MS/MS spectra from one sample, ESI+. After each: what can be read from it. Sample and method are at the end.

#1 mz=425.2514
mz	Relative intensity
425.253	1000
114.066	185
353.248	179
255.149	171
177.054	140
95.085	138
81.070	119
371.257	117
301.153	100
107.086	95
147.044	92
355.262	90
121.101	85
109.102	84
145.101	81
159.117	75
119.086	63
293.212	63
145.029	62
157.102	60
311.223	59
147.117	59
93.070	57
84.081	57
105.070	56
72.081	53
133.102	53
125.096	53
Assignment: Small ions: 159.117 C12H15+, 157.102 C12H13+, 147.117 C11H15+, 145.101 C11H13+, 133.102 C10H13+, 125.096 C8H13O+, 121.101 C9H13+, 119.086 C9H11+, 109.102 C8H13+, 107.086 C8H11+, 105.070 C8H9+, 95.085 C7H11+, 93.070 C7H9+, 84.081 C5H10N+, 81.070 C6H9+, 72.081 C4H10N+. Commonly read as 84.081 (lysine or pipecolate immonium), though other structures fit. No formula scored well. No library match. Observed at 210 s.

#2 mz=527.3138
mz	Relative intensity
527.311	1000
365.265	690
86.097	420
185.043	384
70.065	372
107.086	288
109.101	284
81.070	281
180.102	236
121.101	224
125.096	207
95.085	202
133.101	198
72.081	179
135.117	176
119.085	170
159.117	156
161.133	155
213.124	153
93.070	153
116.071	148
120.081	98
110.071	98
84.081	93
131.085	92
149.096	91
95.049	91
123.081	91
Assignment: Ranked ion formulas (unconfirmed): C27H47N2O6S+ (score 0.50, explains 100%). If C27H47N2O6S+: assigned ions: 365.265 C17H37N2O6+, 213.124 C10H17N2O3+, 185.043 C12H9S+, 180.102 C10H14NO2+, 161.133 C12H17+, 159.117 C12H15+, 149.096 C10H13O+, 135.117 C10H15+, 133.101 C10H13+, 131.085 C10H11+, 125.096 C8H13O+, 123.081 C8H11O+, 121.101 C9H13+, 120.081 C8H10N+, 119.085 C9H11+, 116.071 C5H10NO2+, 109.101 C8H13+, 107.086 C8H11+, 95.085 C7H11+, 95.049 C6H7O+, 93.070 C7H9+, 86.097 C5H12N+, 84.081 C5H10N+, 81.070 C6H9+, 72.081 C4H10N+, 70.065 C4H8N+. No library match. Observed at 211 s.

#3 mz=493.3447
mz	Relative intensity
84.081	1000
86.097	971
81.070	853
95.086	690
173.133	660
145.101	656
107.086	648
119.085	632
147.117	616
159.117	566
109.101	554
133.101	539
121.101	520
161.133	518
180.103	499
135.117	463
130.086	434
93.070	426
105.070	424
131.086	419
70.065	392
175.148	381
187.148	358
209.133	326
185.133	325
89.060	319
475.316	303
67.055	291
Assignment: Small ions: 173.133 C13H17+, 161.133 C12H17+, 159.117 C12H15+, 147.117 C11H15+, 145.101 C11H13+, 135.117 C10H15+, 133.101 C10H13+, 131.086 C10H11+, 130.086 C6H12NO2+, 121.101 C9H13+, 119.085 C9H11+, 109.101 C8H13+, 107.086 C8H11+, 105.070 C8H9+, 95.086 C7H11+, 93.070 C7H9+, 89.060 C4H9O2+, 86.097 C5H12N+, 84.081 C5H10N+, 81.070 C6H9+, 70.065 C4H8N+, 67.055 C5H7+. Commonly read as 89.060 (polyethylene glycol unit), 86.097 (leucine or isoleucine immonium), 84.081 (lysine or pipecolate immonium), though other structures fit. Ranked ion formulas (unconfirmed): C28H49N2O3S+ (score 0.21, explains 100%). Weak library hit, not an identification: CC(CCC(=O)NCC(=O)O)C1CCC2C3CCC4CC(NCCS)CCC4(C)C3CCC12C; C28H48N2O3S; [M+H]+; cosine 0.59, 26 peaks. Observed at 211 s.

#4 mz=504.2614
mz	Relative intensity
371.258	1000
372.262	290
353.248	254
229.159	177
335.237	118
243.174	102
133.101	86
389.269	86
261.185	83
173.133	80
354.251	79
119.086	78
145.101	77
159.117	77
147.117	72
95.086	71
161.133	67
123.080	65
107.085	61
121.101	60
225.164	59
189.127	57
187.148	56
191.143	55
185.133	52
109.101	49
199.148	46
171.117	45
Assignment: Ion formula C24H42NO8S+; adduct and structure open. Observed at 211 s.

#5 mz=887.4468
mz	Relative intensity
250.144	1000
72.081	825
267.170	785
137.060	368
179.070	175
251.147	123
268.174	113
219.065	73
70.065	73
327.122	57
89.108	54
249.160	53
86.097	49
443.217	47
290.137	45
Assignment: Small ions: 89.108 C4H13N2+, 72.081 C4H10N+, 70.065 C4H8N+. No formula scored well. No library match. Observed at 211 s.

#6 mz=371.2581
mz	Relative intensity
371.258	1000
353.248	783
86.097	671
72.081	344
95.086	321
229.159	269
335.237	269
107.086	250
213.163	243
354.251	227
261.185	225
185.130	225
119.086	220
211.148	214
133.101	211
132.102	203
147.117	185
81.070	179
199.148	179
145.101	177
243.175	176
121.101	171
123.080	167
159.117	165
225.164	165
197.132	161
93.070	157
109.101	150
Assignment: Precursor loses H2O to 353.248, 2 H2O to 335.237. Small ions: 159.117 C12H15+, 147.117 C11H15+, 145.101 C11H13+, 133.101 C10H13+, 132.102 C6H14NO2+, 123.080 C8H11O+, 121.101 C9H13+, 119.086 C9H11+, 109.101 C8H13+, 107.086 C8H11+, 95.086 C7H11+, 93.070 C7H9+, 86.097 C5H12N+, 81.070 C6H9+, 72.081 C4H10N+. Commonly read as 86.097 (leucine or isoleucine immonium), though other structures fit. No formula scored well. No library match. Observed at 213 s.

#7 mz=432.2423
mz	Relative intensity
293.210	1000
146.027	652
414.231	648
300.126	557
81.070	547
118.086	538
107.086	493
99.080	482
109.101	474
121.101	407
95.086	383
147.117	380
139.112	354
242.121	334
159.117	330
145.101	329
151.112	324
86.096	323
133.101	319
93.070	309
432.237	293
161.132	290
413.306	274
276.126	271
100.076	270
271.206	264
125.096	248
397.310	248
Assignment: Tentative composition C21H38NO6S+. This scan alone may not settle the call. Confidence 0.67. Observed at 213 s.
Peak formulas, by exact mass: 81.070 C6H9+; 86.096 C5H12N+; 93.070 C7H9+; 95.086 C7H11+; 99.080 C6H11O+; 100.076 C5H10NO+; 107.086 C8H11+; 109.101 C8H13+; 118.086 C5H12NO2+; 121.101 C9H13+; 125.096 C8H13O+; 133.101 C10H13+; 139.112 C9H15O+; 145.101 C11H13+; 146.027 C5H8NO2S+; 147.117 C11H15+; 151.112 C10H15O+; 159.117 C12H15+; 161.132 C12H17+; 242.121 C12H20NO2S+; 271.206 C19H27O+; 276.126 C12H22NO4S+; 293.210 C18H29O3+; 300.126 C14H22NO4S+; 414.231 C21H36NO5S+ (H2O lost); 432.237 C21H38NO6S+ precursor

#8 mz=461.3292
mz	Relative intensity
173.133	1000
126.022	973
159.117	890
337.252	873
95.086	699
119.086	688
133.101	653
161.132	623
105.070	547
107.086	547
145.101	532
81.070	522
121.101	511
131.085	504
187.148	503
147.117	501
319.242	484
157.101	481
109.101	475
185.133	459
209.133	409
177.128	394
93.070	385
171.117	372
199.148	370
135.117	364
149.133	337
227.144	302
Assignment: Small ions: 173.133 C13H17+, 171.117 C13H15+, 161.132 C12H17+, 159.117 C12H15+, 157.101 C12H13+, 149.133 C11H17+, 147.117 C11H15+, 145.101 C11H13+, 135.117 C10H15+, 133.101 C10H13+, 131.085 C10H11+, 121.101 C9H13+, 119.086 C9H11+, 109.101 C8H13+, 107.086 C8H11+, 105.070 C8H9+, 95.086 C7H11+, 93.070 C7H9+, 81.070 C6H9+. Ranked ion formulas (unconfirmed): C27H46N2O2P+ (score 0.45, explains 100%). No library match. Observed at 214 s.

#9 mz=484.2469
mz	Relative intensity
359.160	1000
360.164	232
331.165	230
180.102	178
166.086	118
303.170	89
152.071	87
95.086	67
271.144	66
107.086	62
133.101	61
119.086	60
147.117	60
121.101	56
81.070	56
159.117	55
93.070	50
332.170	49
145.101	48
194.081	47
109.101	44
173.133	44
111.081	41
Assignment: Likely formula C26H33N3O6 ([M+H]+, ion C26H34N3O6+). Class: Tetrapyrroles and derivatives. Confidence 0.89. Observed at 214 s.
Peak formulas, by exact mass: 81.070 C6H9+; 93.070 C7H9+; 95.086 C7H11+; 107.086 C8H11+; 109.101 C8H13+; 111.081 C7H11O+; 119.086 C9H11+; 121.101 C9H13+; 133.101 C10H13+; 145.101 C11H13+; 147.117 C11H15+; 152.071 C8H10NO2+; 159.117 C12H15+; 166.086 C9H12NO2+; 173.133 C13H17+; 180.102 C10H14NO2+; 194.081 C10H12NO3+; 271.144 C16H19N2O2+; 303.170 C17H23N2O3+; 331.165 C18H23N2O4+; 359.160 C19H23N2O5+

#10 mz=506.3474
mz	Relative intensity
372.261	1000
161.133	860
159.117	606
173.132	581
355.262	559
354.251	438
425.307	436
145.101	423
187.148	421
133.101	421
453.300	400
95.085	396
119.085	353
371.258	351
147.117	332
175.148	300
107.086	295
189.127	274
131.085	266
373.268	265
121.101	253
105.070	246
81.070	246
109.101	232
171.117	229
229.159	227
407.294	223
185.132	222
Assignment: Likely formula C29H44O6 ([M+NH4]+, ion C29H48NO6+). This scan alone may not settle the call. Confidence 0.82. Observed at 215 s.
Peak formulas, by exact mass: 81.070 C6H9+; 95.085 C7H11+; 105.070 C8H9+; 107.086 C8H11+; 109.101 C8H13+; 119.085 C9H11+; 121.101 C9H13+; 131.085 C10H11+; 133.101 C10H13+; 145.101 C11H13+; 147.117 C11H15+; 159.117 C12H15+; 161.133 C12H17+; 171.117 C13H15+; 173.132 C13H17+; 175.148 C13H19+; 185.132 C14H17+; 187.148 C14H19+; 189.127 C13H17O+; 229.159 C16H21O+; 355.262 C24H35O2+; 371.258 C24H35O3+; 407.294 C28H39O2+ (CH9NO4 lost); 453.300 C29H41O4+ (2 H2O + NH3 lost)

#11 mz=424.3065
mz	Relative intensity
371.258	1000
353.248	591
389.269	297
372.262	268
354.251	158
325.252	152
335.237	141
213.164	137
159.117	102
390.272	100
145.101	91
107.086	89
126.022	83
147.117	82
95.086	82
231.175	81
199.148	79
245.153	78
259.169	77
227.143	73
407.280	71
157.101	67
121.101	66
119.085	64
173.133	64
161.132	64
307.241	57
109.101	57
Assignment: [M+NH4]+ of C24H38O5; probably 3-alpha-7-beta-12-keto, CC(CCC(=O)O)C1CCC2C3C(O)CC4CC(O)CCC4(C)C3CC(=O)C12C or a near isomer. Class: Steroids and steroid derivatives. Confidence 0.85. Observed at 215 s.
Peak formulas, by exact mass: 95.086 C7H11+; 107.086 C8H11+; 109.101 C8H13+; 119.085 C9H11+; 121.101 C9H13+; 145.101 C11H13+; 147.117 C11H15+; 157.101 C12H13+; 159.117 C12H15+; 161.132 C12H17+; 173.133 C13H17+; 199.148 C15H19+; 213.164 C16H21+; 227.143 C16H19O+; 231.175 C16H23O+; 307.241 C23H31+; 325.252 C23H33O+ (CH9NO4 lost); 335.237 C24H31O+ (H11NO4 lost); 353.248 C24H33O2+ (H9NO3 lost); 371.258 C24H35O3+ (2 H2O + NH3 lost); 389.269 C24H37O4+ (H2O + NH3 lost); 407.280 C24H39O5+ (NH3 lost)
Possible structures for C24H38O5 [M+NH4]+ (probability): 3-alpha-7-beta-12-keto, CC(CCC(=O)O)C1CCC2C3C(O)CC4CC(O)CCC4(C)C3CC(=O)C12C 0.47; CC(CCC(=O)O)C1CCC2C3C(=O)C(O)C4CC(O)CCC4(C)C3CCC12C 0.05; 3alpha,12beta-Dihydroxy-11-oxo-5beta-cholan-24-oic Acid, CC(CCC(=O)O)C1CCC2C3CCC4CC(O)CCC4(C)C3C(=O)C(O)C12C 0.04; CC(CCC(=O)O)C1CCC2C3OC(=O)CC4CC(O)CCC4(C)C3CCC12C 0.03; CC(CCC(=O)O)C1CC(=O)C2C3CCC4CC(O)CCC4(C)C3CC(O)C12C 0.03; other 0.38

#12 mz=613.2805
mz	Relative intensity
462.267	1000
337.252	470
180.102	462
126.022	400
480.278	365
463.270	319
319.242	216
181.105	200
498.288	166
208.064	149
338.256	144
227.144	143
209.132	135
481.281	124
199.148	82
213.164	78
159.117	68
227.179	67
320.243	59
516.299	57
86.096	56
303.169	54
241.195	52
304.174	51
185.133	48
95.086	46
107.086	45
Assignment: Tentatively 3-Sulfocholyltaurine, CC(CCC(=O)NCCS(=O)(=O)O)C1CCC2C3C(O)CC4CC(OS(=O)(=O)O)CCC4(C)C3CC(O)C12C or a related isomer (C26H45NO10S2, [M+NH4]+). Class: Steroids and steroid derivatives. Confidence 0.52. Observed at 215 s.
Peak formulas, by exact mass: 86.096 C5H12N+; 95.086 C7H11+; 107.086 C8H11+; 126.022 C2H8NO3S+; 159.117 C12H15+; 180.102 C10H14NO2+; 185.133 C14H17+; 199.148 C15H19+; 208.064 C7H14NO4S+; 213.164 C16H21+; 227.144 C16H19O+; 227.179 C17H23+; 241.195 C18H25+; 462.267 C22H40NO9+; 480.278 C22H42NO10+; 516.299 C26H46NO7S+ (H3NO3S lost)
Possible structures for C26H45NO10S2 [M+NH4]+ (probability): 3-Sulfocholyltaurine, CC(CCC(=O)NCCS(=O)(=O)O)C1CCC2C3C(O)CC4CC(OS(=O)(=O)O)CCC4(C)C3CC(O)C12C 0.28; CC(CCC(=O)NCCS(=O)(=O)O)C1CCC2C3C(OS(=O)(=O)O)CC4CC(O)CCC4(C)C3CC(O)C12C 0.14; CC(CCC(=O)NCCS(=O)(=O)O)C1CCC2C3C(O)CC4CC(O)CCC4(C)C3CC(OS(=O)(=O)O)C12C (in silico) 0.03; other 0.55

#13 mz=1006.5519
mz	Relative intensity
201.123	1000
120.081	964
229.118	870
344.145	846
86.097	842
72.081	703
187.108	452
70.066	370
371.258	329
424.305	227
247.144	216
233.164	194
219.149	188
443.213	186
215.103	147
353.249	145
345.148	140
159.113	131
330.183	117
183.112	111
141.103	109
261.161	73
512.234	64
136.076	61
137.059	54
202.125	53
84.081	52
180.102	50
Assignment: Likely formula C47H75N9O15 ([M+H]+, ion C47H76N9O15+). Confidence 0.71. Observed at 216 s.
Peak formulas, by exact mass: 70.066 C4H8N+; 72.081 C4H10N+; 84.081 C5H10N+; 86.097 C5H12N+; 120.081 C8H10N+; 136.076 C8H10NO+; 137.059 C8H9O2+; 141.103 C7H13N2O+; 159.113 C7H15N2O2+; 180.102 C10H14NO2+; 183.112 C9H15N2O2+; 187.108 C8H15N2O3+; 201.123 C9H17N2O3+; 215.103 C9H15N2O4+; 219.149 C13H19N2O+; 229.118 C10H17N2O4+; 233.164 C14H21N2O+; 247.144 C14H19N2O2+; 261.161 C15H21N2O2+; 371.258 C24H35O3+

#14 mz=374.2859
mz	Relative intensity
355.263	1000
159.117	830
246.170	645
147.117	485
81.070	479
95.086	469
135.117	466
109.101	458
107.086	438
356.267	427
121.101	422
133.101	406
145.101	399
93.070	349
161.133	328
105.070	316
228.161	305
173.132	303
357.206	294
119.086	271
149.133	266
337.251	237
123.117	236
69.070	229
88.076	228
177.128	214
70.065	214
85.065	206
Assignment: Small ions: 173.132 C13H17+, 161.133 C12H17+, 159.117 C12H15+, 149.133 C11H17+, 147.117 C11H15+, 145.101 C11H13+, 135.117 C10H15+, 133.101 C10H13+, 123.117 C9H15+, 121.101 C9H13+, 119.086 C9H11+, 109.101 C8H13+, 107.086 C8H11+, 105.070 C8H9+, 95.086 C7H11+, 93.070 C7H9+, 88.076 C4H10NO+, 85.065 C5H9O+, 81.070 C6H9+, 70.065 C4H8N+, 69.070 C5H9+. Commonly read as 70.065 (proline immonium), though other structures fit. No formula scored well. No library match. Observed at 216 s.

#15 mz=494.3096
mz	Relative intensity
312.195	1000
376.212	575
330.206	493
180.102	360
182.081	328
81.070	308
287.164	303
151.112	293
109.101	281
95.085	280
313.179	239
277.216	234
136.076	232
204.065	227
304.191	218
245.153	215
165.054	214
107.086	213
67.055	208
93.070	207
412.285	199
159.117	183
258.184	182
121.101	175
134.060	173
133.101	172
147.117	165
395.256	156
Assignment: Likely formula C27H43NO7 ([M+H]+, ion C27H44NO7+). Confidence 0.71. Observed at 217 s.
Peak formulas, by exact mass: 67.055 C5H7+; 81.070 C6H9+; 93.070 C7H9+; 95.085 C7H11+; 107.086 C8H11+; 109.101 C8H13+; 121.101 C9H13+; 133.101 C10H13+; 134.060 C8H8NO+; 136.076 C8H10NO+; 147.117 C11H15+; 151.112 C10H15O+; 159.117 C12H15+; 165.054 C9H9O3+; 180.102 C10H14NO2+; 182.081 C9H12NO3+; 204.065 C11H10NO3+; 245.153 C16H21O2+; 258.184 C17H24NO+; 277.216 C18H29O2+; 287.164 C18H23O3+; 304.191 C18H26NO3+; 330.206 C20H28NO3+; 376.212 C21H30NO5+; 395.256 C26H35O3+ (CH9NO4 lost); 412.285 C26H38NO3+ (CH6O4 lost)

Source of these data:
Source: Mus musculus
Mass spectrometer: Q Exactive
Preparation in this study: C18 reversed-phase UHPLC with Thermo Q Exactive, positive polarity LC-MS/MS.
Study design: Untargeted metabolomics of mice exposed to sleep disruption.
Treatment: sleep disruption (group not specified)
Method: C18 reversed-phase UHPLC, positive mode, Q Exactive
Strain: C57BL/6N
Project: ONR MouseStudy
Keywords: Sleep disruption
Accession: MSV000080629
